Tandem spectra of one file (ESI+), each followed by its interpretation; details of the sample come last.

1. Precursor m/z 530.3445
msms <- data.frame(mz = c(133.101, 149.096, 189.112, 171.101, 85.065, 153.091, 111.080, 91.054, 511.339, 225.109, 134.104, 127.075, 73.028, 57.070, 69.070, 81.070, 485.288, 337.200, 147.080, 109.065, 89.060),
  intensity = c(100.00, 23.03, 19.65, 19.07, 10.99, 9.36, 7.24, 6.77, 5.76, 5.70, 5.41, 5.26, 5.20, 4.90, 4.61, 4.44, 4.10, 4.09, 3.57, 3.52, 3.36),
  annotation = c(NA, "C10H13O+", "C9H17O4+", "C9H15O3+", "C5H9O+", "C9H13O2+", "C7H11O+", "C7H7+", NA, NA, NA, "C7H11O2+", "C3H5O2+", "C4H9+", "C5H9+", "C6H9+", "C29H41O6+", "C19H29O5+", NA, NA, NA))
Likely formula C31H44O6 ([M+NH4]+, ion C31H48NO6+). Likely class: Benzene and substituted derivatives. Confidence 0.88. Observed at 7.7 min.

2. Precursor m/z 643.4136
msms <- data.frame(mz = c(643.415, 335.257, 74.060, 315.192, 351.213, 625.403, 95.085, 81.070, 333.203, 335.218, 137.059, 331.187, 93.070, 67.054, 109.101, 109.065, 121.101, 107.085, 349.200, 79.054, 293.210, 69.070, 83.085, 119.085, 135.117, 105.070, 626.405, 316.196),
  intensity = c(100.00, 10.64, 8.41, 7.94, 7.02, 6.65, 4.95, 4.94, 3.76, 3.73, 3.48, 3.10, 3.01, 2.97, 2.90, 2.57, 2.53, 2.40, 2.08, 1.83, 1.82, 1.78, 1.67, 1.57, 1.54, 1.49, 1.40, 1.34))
Neutral losses: H2O to 625.403. Small ions: 137.059 C8H9O2+, 135.117 C10H15+, 119.085 C9H11+, 109.101 C8H13+, 109.065 C7H9O+, 107.085 C8H11+, 105.070 C8H9+, 95.085 C7H11+, 93.070 C7H9+, 83.085 C6H11+, 81.070 C6H9+, 79.054 C6H7+, 74.060 C3H8NO+, 69.070 C5H9+, 67.054 C5H7+. Observed at 7.9 min.

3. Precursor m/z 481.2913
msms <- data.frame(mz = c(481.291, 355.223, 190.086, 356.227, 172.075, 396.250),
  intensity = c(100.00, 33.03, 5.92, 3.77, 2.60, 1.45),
  annotation = c("C28H42NaO5+ precursor", "C21H32NaO3+", NA, NA, NA, NA))
Likely formula C28H42O5 ([M+Na]+, ion C28H42NaO5+). Likely class: Prenol lipids. Confidence 0.82. Observed at 7.7 min.
Structure candidates for C28H42O5 [M+Na]+, most likely first: Chaxine B, CC(C)C(C)C=CC(C)C1CCC2C(=CC(=O)OC3(C)CCC(O)CC3=O)C(=O)CCC21C (0.30); CC(C)C(C)C=CC(C)C1CCC2C(=CC(=O)OC3CCC(C)(O)C(=O)C3)C(=O)CCC21C (0.05); something else (0.65)

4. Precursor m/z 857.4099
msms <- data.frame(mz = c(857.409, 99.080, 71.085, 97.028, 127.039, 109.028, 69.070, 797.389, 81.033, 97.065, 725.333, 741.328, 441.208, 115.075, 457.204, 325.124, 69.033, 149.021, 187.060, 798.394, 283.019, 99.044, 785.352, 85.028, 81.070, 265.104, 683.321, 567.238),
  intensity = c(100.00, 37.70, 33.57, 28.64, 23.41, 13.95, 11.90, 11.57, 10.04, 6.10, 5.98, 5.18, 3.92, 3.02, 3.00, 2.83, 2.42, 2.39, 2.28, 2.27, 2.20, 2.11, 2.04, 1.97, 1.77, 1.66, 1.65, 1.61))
Neutral losses: C2H4O2 to 797.389. Small ions: 127.039 C6H7O3+, 115.075 C6H11O2+, 109.028 C6H5O2+, 99.080 C6H11O+, 99.044 C5H7O2+, 97.065 C6H9O+, 97.028 C5H5O2+, 85.028 C4H5O2+, 81.033 C5H5O+, 71.085 C5H11+, 69.070 C5H9+, 69.033 C4H5O+. Observed at 7.8 min.

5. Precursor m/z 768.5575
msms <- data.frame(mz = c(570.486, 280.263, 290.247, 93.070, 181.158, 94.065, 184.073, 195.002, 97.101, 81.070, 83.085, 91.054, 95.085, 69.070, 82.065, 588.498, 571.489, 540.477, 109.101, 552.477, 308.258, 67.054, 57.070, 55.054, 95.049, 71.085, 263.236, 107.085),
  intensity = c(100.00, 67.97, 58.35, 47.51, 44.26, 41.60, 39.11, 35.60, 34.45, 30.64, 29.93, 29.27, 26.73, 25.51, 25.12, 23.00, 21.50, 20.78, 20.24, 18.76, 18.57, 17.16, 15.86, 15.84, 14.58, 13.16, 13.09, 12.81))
Small ions: 109.101 C8H13+, 107.085 C8H11+, 97.101 C7H13+, 95.085 C7H11+, 95.049 C6H7O+, 94.065 C6H8N+, 93.070 C7H9+, 91.054 C7H7+, 83.085 C6H11+, 82.065 C5H8N+, 81.070 C6H9+, 71.085 C5H11+, 69.070 C5H9+, 67.054 C5H7+, 57.070 C4H9+, 55.054 C4H7+. Observed at 7.9 min.

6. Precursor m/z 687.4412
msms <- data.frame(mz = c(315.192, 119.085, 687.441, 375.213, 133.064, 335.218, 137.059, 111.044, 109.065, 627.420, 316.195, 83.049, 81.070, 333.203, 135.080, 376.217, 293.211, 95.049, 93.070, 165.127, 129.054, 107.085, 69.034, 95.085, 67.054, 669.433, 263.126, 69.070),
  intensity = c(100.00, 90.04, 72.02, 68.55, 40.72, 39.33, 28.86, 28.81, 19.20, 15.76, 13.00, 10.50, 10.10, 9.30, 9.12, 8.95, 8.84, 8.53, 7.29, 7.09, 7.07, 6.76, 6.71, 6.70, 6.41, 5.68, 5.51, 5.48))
Neutral losses: C2H4O2 to 627.420. Small ions: 165.127 C11H17O+, 137.059 C8H9O2+, 135.080 C9H11O+, 129.054 C6H9O3+, 119.085 C9H11+, 111.044 C6H7O2+, 109.065 C7H9O+, 107.085 C8H11+, 95.085 C7H11+, 95.049 C6H7O+, 93.070 C7H9+, 83.049 C5H7O+, 81.070 C6H9+, 69.070 C5H9+, 69.034 C4H5O+, 67.054 C5H7+. Formula candidates: C38H64NaO9+, score 0.31. Observed at 7.8 min.

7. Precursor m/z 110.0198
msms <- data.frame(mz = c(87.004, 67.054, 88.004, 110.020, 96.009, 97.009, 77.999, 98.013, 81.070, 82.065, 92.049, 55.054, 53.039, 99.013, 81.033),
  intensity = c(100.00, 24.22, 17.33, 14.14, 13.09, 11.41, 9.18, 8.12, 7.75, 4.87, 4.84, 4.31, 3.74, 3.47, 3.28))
Reads as magnesium adduct ion (MgC2H4N3O+). A better scan would help confirm this. Confidence 0.89. Observed at 7.7 min.

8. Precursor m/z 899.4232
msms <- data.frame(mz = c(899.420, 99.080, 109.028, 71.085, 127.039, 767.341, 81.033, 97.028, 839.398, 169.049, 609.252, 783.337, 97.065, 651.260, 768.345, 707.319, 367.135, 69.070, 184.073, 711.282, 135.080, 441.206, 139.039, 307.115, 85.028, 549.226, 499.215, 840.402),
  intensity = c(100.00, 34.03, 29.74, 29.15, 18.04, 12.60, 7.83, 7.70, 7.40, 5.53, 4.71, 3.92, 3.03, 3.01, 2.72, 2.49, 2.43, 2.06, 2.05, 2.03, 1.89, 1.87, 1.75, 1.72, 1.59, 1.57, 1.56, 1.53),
  annotation = c("C42H68NaO19+ precursor", "C6H11O+", "C6H5O2+", "C5H11+", "C6H7O3+", NA, "C5H5O+", "C5H5O2+", NA, "C8H9O4+", NA, "C36H56NaO17+", "C6H9O+", "C30H44NaO14+", NA, NA, "C16H24NaO8+", "C5H9+", NA, "C32H48NaO16+", "C9H11O+", "C29H29O4+", "C7H7O3+", "C14H20NaO6+", "C4H5O2+", NA, NA, NA))
Best ion formula, uncertain: C42H68NaO19+. Confidence 0.51. Observed at 7.8 min.

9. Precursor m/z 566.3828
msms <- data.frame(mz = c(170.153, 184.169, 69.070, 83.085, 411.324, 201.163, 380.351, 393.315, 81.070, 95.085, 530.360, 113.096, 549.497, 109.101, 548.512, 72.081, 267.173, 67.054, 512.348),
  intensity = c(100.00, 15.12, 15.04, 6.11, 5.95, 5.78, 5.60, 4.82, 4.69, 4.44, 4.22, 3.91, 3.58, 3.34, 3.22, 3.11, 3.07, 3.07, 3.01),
  annotation = c("C10H20NO+", "C11H22NO+", "C5H9+", "C6H11+", "C28H43O2+", "C15H21+", "C24H46NO2+", "C28H41O+", "C6H9+", "C7H11+", NA, NA, NA, NA, NA, NA, NA, NA, NA))
Best ion formula, uncertain: C35H52NO5+. Another ion of the same compound would help confirm this. Confidence 0.76. Observed at 7.9 min.

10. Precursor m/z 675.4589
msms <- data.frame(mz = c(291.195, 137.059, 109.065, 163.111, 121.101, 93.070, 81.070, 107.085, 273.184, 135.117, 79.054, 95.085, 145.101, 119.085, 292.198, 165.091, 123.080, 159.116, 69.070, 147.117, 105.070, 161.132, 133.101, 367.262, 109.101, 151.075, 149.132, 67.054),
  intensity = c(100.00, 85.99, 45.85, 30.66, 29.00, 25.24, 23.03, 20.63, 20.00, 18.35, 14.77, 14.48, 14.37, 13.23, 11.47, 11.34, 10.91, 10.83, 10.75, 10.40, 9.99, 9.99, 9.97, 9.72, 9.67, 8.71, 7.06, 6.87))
Formula candidates: C43H63O6+, score 0.68. If right, neutral C43H62O6, [M+H]+. Assuming C43H63O6+: peaks explained: 367.262 C25H35O2+, 291.195 C18H27O3+, 273.184 C18H25O2+, 165.091 C10H13O2+, 163.111 C11H15O+, 161.132 C12H17+, 159.116 C12H15+, 151.075 C9H11O2+, 149.132 C11H17+, 147.117 C11H15+, 145.101 C11H13+, 137.059 C8H9O2+, 135.117 C10H15+, 123.080 C8H11O+, 119.085 C9H11+, 109.101 C8H13+, 109.065 C7H9O+, 107.085 C8H11+, 105.070 C8H9+, 95.085 C7H11+, 93.070 C7H9+, 81.070 C6H9+, 79.054 C6H7+, 69.070 C5H9+, 67.054 C5H7+. Observed at 7.8 min.

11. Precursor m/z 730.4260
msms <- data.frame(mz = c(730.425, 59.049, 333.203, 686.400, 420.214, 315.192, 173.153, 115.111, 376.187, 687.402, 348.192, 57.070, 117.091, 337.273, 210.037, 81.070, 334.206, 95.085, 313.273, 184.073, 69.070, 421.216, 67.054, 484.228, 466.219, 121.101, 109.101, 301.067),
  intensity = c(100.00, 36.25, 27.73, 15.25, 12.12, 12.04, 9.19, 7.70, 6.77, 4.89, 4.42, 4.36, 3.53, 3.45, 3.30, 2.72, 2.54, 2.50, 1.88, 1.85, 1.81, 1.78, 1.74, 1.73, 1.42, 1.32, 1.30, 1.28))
Small ions: 173.153 C10H21O2+, 117.091 C6H13O2+, 115.111 C7H15O+, 95.085 C7H11+, 81.070 C6H9+, 69.070 C5H9+, 59.049 C3H7O+, 57.070 C4H9+. Observed at 7.9 min.

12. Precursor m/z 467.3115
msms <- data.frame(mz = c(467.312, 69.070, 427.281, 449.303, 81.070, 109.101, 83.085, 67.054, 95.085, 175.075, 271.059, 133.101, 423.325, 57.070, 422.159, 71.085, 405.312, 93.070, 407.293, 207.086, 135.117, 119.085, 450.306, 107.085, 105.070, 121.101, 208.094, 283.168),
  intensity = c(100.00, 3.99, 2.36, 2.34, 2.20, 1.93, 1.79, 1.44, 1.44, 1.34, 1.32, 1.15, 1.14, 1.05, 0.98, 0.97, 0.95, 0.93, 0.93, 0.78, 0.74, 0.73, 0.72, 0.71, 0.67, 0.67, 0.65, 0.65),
  annotation = c("C28H44NaO4+ precursor", "C5H9+", "C25H40NaO4+", "C28H42NaO3+", "C6H9+", "C8H13+", "C6H11+", "C5H7+", "C7H11+", "C11H11O2+", NA, NA, NA, "C4H9+", NA, "C5H11+", "C27H42NaO+", "C7H9+", "C28H39O2+", NA, "C10H15+", "C9H11+", NA, "C8H11+", "C8H9+", NA, NA, "C19H23O2+"))
Likely formula C28H44O4 ([M+Na]+, ion C28H44NaO4+). A better scan would help confirm this. Confidence 0.75. Observed at 7.8 min.

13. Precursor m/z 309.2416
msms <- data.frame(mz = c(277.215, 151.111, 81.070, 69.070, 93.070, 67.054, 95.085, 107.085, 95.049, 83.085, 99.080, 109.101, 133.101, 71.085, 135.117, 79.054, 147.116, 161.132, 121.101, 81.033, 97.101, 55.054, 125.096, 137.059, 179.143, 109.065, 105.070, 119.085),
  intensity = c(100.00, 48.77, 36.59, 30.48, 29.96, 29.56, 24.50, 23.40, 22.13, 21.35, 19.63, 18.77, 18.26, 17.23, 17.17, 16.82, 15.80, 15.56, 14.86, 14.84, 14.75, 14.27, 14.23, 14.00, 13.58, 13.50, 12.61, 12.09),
  annotation = c("C18H29O2+", "C10H15O+", "C6H9+", "C5H9+", "C7H9+", "C5H7+", "C7H11+", "C8H11+", "C6H7O+", "C6H11+", "C6H11O+", "C8H13+", NA, "C5H11+", "C10H15+", "C6H7+", "C11H15+", "C12H17+", NA, "C5H5O+", "C7H13+", "C4H7+", "C8H13O+", "C8H9O2+", "C12H19O+", "C7H9O+", "C8H9+", "C9H11+"))
Probably FA 18:3;O methyl ester, C19H32O3, as [M+H]+. Confidence 0.75. Observed at 7.7 min.

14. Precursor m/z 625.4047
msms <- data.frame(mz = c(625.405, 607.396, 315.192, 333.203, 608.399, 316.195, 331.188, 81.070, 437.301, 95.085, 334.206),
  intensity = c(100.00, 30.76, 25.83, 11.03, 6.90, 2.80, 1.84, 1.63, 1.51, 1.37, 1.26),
  annotation = c("C36H58NaO7+ precursor", "C36H56NaO6+", "C18H28NaO3+", "C18H30NaO4+", NA, NA, "C18H28NaO4+", "C6H9+", "C27H42NaO3+", "C7H11+", NA))
Best ion formula, uncertain: C36H58NaO7+. Confidence 0.69. Observed at 7.8 min.

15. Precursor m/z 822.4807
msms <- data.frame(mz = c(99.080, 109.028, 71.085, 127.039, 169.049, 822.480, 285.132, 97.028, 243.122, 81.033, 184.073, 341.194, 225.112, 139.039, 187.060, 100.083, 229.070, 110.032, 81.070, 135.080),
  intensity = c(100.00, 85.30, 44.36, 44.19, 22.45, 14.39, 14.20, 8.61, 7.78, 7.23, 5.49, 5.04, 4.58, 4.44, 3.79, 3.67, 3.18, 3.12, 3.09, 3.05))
Small ions: 169.049 C8H9O4+, 127.039 C6H7O3+, 109.028 C6H5O2+, 99.080 C6H11O+, 97.028 C5H5O2+, 81.033 C5H5O+, 71.085 C5H11+. Observed at 7.7 min.

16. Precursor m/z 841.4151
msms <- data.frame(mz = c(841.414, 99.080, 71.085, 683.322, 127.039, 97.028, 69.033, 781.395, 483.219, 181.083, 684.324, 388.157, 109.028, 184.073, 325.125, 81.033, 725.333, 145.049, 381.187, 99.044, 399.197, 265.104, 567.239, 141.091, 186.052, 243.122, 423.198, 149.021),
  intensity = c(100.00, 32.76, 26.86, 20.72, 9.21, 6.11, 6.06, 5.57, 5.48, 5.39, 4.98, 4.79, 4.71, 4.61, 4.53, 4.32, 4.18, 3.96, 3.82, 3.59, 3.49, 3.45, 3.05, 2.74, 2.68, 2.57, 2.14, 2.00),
  annotation = c("C40H66NaO17+ precursor", "C6H11O+", "C5H11+", "C32H52NaO14+", "C6H7O3+", "C5H5O2+", "C4H5O+", "C38H62NaO15+", "C22H36NaO10+", "C8H14NaO3+", NA, NA, "C6H5O2+", "C9H12O4+•", "C14H22NaO7+", "C5H5O+", "C34H54NaO15+", "C6H9O4+", "C18H30NaO7+", "C5H7O2+", "C18H32NaO8+", "C12H18NaO5+", "C26H40NaO12+", "C8H13O2+", NA, "C12H19O5+", "C20H32NaO8+", "C6H6NaO3+"))
Best ion formula, uncertain: C40H66NaO17+. Confidence 0.59. Observed at 7.8 min.

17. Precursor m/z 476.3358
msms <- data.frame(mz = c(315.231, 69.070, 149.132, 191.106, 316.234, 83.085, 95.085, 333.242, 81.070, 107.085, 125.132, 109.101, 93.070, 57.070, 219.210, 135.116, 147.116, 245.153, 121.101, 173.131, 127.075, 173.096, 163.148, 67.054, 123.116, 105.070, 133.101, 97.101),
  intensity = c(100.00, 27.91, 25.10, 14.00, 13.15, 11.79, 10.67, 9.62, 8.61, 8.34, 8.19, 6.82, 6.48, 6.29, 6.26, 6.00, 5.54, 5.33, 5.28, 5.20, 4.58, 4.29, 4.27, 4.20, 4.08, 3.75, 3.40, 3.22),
  annotation = c("C21H31O2+", "C5H9+", "C11H17+", "C12H15O2+", NA, "C6H11+", "C7H11+", "C21H33O3+", "C6H9+", "C8H11+", "C9H17+", "C8H13+", "C7H9+", "C4H9+", "C16H27+", "C10H15+", "C11H15+", "C16H21O2+", NA, "C13H17+", "C7H11O2+", "C12H13O+", "C12H19+", "C5H7+", "C9H15+", NA, NA, NA))
Best ion formula, uncertain: C28H46NO5+. Likely class: Prenol lipids. Confidence 0.89. Observed at 8.0 min.

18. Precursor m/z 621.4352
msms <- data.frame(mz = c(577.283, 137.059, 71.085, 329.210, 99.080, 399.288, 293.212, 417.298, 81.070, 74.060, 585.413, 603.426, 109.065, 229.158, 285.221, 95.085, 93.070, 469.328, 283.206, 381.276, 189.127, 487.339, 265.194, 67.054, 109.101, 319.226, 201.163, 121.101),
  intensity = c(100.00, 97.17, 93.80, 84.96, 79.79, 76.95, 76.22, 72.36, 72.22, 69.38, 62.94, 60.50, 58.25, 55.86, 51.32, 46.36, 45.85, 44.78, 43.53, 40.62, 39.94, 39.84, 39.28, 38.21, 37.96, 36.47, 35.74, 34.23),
  annotation = c(NA, "C8H9O2+", "C5H11+", "C21H29O3+", "C6H11O+", "C26H39O3+", NA, "C26H41O4+", "C6H9+", NA, "C36H57O6+", "C36H59O7+", "C7H9O+", "C16H21O+", "C20H29O+", "C7H11+", "C7H9+", NA, "C20H27O+", NA, "C13H17O+", "C30H47O5+", "C20H25+", "C5H7+", "C8H13+", "C20H31O3+", "C15H21+", NA))
Best ion formula, uncertain: C36H61O8+. Another ion of the same compound would help confirm this. Confidence 0.66. Observed at 7.9 min.

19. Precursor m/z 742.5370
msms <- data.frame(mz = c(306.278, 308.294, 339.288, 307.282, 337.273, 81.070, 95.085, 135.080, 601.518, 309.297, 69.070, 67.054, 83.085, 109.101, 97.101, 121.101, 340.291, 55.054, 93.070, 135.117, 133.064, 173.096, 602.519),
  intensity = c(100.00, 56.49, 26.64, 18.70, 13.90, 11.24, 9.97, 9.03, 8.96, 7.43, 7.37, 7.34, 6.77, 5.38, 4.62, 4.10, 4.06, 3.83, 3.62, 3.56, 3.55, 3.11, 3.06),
  annotation = c("C20H36NO+", "C20H38NO+", "C21H39O3+", NA, "C21H37O3+", "C6H9+", "C7H11+", "C9H11O+", "C39H69O4+", NA, "C5H9+", "C5H7+", "C6H11+", "C8H13+", "C7H13+", NA, NA, NA, NA, NA, NA, NA, NA))
Tentatively LNAPE 18:1/N-18:2, CCCCCC=CCC=CCCCCCCCC(=O)NCCOP(=O)(O)OCC(O)COC(=O)CCCCCCCC=CCCCCCCCC or a related isomer (C41H76NO8P, [M+H]+). Likely class: Glycerophospholipids. Confidence 0.55. Observed at 7.8 min.
Structure candidates for C41H76NO8P [M+H]+, most likely first: LNAPE 18:1/N-18:2, CCCCCC=CCC=CCCCCCCCC(=O)NCCOP(=O)(O)OCC(O)COC(=O)CCCCCCCC=CCCCCCCCC (0.55); something else (0.45)

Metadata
Species: Alternaria
Acquired on: Q Exactive
Preparation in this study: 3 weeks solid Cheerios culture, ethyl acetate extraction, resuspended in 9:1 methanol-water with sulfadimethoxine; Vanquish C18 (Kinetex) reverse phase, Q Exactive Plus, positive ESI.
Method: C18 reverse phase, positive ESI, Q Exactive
Time: 3 weeks
Material: fungal culture extract
Extract: ethyl acetate
Study: Chemical and Genetic Fungal Diversity
